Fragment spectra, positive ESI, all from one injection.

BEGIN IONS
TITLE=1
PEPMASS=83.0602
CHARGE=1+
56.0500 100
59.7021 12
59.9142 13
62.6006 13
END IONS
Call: [M+H]+ of C4H6N2; best candidate, uncertain: Fomepizole, Cc1cn[nH]c1. This scan alone may not settle the call. (p = 0.60). RT = 20.0 min CE 53.
Structure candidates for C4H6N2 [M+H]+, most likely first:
  Fomepizole, Cc1cn[nH]c1, p=0.60
  4-methylimidazole, Cc1cnc[nH]1, p=0.08
  something else, p=0.32

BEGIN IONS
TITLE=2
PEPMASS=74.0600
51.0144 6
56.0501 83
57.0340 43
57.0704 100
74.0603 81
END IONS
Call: C3H8NO+; most likely C3H7NO as [M+H]+. No structure assigned. (p = 0.88) The spectrum may be mixed. RT = 20.0 min CE 53.
Structure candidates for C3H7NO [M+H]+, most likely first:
  Aminoacetone, CC(=O)CN, p=0.51
  something else, p=0.49

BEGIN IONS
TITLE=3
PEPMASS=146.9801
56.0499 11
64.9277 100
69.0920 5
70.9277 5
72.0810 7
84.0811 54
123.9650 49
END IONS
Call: Reads as inorganic or metal-containing ion. (p = 0.80). RT = 20.0 min CE 53.

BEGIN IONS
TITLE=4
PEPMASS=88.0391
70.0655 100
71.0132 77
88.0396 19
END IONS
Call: Composition C3H6NO2+; not identified further. The spectrum may be mixed. RT = 20.0 min CE 53.

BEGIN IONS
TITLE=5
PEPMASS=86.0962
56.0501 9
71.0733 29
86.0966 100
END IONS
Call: Composition C5H12N+; not identified further. This scan alone may not settle the call. (p = 0.98). RT = 20.0 min CE 53.

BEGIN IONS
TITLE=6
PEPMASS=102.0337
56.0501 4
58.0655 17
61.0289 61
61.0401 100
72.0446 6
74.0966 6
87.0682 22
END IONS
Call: No annotation. The spectrum may be mixed. RT = 20.0 min CE 53.

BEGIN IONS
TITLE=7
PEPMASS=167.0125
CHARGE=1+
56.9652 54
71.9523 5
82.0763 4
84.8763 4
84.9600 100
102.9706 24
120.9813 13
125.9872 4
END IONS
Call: Reads as calcium adduct ion (CaC5H7N2O2+). (p = 0.75). RT = 20.0 min CE 53.

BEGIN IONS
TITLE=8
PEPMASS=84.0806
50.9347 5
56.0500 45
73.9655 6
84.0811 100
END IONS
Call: C5H10N+; most likely C5H9N as [M+H]+. No structure assigned. (p = 0.77) The spectrum may be mixed. RT = 20.0 min CE 53.
Structure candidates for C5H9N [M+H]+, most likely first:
  2-Methylbutyronitrile, CCC(C)C#N, p=0.26
  1-methyl-1-azaspiro[2.2]pentane, CN1CC12CC2, p=0.03
  something else, p=0.71

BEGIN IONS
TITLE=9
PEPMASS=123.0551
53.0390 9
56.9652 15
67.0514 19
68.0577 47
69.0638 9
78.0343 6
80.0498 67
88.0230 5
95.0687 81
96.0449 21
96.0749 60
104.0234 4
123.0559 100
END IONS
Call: Peaks explained: 96.0449 C5H6NO+, 80.0498 C5H6N+, 78.0343 C5H4N+, 53.0390 C4H5+. Composition C6H7N2O+; not identified further. The spectrum may be mixed. RT = 20.1 min CE 53.

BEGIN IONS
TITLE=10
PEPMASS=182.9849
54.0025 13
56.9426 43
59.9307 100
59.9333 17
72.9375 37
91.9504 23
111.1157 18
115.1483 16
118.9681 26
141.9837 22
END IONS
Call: Reads as inorganic or metal-containing ion. (p = 0.80). RT = 20.1 min CE 53.

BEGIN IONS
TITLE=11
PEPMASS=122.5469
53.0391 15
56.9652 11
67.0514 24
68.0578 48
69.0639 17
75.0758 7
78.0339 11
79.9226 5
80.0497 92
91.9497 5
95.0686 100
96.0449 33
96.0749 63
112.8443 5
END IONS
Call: No annotation. RT = 20.1 min CE 53.

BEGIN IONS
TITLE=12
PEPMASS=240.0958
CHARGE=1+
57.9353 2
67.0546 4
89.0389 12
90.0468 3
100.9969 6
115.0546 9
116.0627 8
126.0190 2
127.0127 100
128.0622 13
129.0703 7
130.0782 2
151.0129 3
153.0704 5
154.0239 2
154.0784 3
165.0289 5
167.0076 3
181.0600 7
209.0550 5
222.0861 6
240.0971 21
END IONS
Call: Composition C13H17ClNO+; not identified further. The selected precursor is its M+2 isotope peak. RT = 20.1 min CE 53.

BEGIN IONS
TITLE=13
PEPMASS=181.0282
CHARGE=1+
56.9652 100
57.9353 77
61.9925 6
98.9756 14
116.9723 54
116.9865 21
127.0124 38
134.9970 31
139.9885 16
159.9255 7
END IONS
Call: Reads as inorganic or metal-containing ion. (p = 0.80). RT = 20.1 min CE 53.

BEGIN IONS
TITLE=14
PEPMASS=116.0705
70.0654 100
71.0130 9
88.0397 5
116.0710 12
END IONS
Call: Fragments: 88.0397 C3H6NO2+, 71.0130 C3H3O2+, 70.0654 C4H8N+. [M+H]+ of C5H9NO2; best candidate, uncertain: Proline, O=C(O)C1CCCN1. Class: Carboxylic acids and derivatives. (p = 0.59). RT = 20.1 min CE 53.
Structure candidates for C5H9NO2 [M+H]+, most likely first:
  Proline, O=C(O)C1CCCN1, p=0.59
  something else, p=0.41

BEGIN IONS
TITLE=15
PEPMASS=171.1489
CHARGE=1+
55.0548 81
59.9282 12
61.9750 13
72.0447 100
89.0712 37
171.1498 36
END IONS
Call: Fragment formulas: 89.0712 C3H9N2O+, 72.0447 C3H6NO+, 55.0548 C4H7+. C9H19N2O+; most likely C9H18N2O as [M+H]+. No structure assigned. Class: Organic carbonic acids and derivatives. (p = 0.89). RT = 20.1 min CE 53.
Structure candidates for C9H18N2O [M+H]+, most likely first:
  3-Cyclohexyl-1,1-dimethylurea, CN(C)C(=O)NC1CCCCC1, p=0.28
  1-Cyclohexyl-3-ethylurea, CCNC(=O)NC1CCCCC1, p=0.07
  something else, p=0.65

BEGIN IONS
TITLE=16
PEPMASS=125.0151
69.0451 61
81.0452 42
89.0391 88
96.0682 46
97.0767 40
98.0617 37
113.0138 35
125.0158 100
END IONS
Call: Best ion formula, uncertain: C7H6Cl+. This scan alone may not settle the call. RT = 20.1 min CE 53.

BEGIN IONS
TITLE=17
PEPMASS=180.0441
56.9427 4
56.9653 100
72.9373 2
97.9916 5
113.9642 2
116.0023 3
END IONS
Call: Reads as calcium adduct ion (CaC6H10N3O+). (p = 0.90). RT = 20.1 min CE 53.

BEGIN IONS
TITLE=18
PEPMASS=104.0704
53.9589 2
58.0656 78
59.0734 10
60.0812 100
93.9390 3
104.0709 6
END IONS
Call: Fragments: 60.0812 C3H10N+, 58.0656 C3H8N+. C4H10NO2+; most likely C4H9NO2 as [M+H]+. No structure assigned. (p = 0.74) The spectrum may be mixed. RT = 20.1 min CE 53.

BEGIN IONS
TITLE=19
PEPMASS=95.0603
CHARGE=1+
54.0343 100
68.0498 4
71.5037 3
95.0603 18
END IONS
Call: Peaks explained: 68.0498 C4H6N+, 54.0343 C3H4N+. Composition C5H7N2+; not identified further. (p = 1.00). RT = 20.2 min CE 53.

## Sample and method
Organism or sample type: Rattus norvegicus
Instrument: Thermo Q Exactive Orbitrap
Treatment: fluoxetine
Health: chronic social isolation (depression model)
Material: serum
Dose: 15 mg/kg/day
Time: 3 weeks treatment
This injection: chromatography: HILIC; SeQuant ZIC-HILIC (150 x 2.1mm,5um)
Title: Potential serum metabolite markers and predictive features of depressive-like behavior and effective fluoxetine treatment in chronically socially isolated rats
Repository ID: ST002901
